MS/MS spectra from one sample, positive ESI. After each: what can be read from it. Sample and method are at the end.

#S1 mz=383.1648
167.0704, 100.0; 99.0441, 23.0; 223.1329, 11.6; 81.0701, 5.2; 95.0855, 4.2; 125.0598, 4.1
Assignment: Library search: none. Ranked ion formulas (unconfirmed): C26H23O3+ 0.69. Assuming C26H23O3+: fragment formulas: 167.0704 C9H11O3+, 125.0598 C7H9O2+, 99.0441 C5H7O2+, 95.0855 C7H11+, 81.0701 C6H9+. RT = 235 s

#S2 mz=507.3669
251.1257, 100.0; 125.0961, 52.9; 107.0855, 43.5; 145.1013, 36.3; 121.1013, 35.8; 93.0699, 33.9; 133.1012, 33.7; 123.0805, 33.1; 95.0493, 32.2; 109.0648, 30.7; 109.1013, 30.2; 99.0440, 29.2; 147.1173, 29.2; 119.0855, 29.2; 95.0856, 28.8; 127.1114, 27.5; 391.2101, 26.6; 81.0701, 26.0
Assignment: Main product ions: 145.1013 C11H13+, 133.1012 C10H13+, 107.0855 C8H11+, 93.0699 C7H9+. Likely formula C30H50O6 ([M+H]+, ion C30H51O6+). Estimated probability 0.79. RT = 251 s

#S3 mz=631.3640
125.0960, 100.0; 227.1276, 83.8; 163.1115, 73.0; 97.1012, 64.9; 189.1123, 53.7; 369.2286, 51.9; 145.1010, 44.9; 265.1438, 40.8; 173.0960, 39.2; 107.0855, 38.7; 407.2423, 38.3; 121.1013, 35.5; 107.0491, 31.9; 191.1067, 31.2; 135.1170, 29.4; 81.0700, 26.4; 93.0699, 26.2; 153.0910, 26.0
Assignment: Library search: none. Ranked ion formulas (unconfirmed): C39H51O7+ 0.51. The first would be C39H50O7 as [M+H]+. Assuming C39H51O7+: peaks explained: 227.1276 C12H19O4+, 163.1115 C11H15O+. RT = 299 s

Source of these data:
Species named by the depositors: Homo sapiens
MS platform: Q Exactive
Setting: house
Extract: ethanol
Material: surface swab
Project: Homechem LCMS data
Accession: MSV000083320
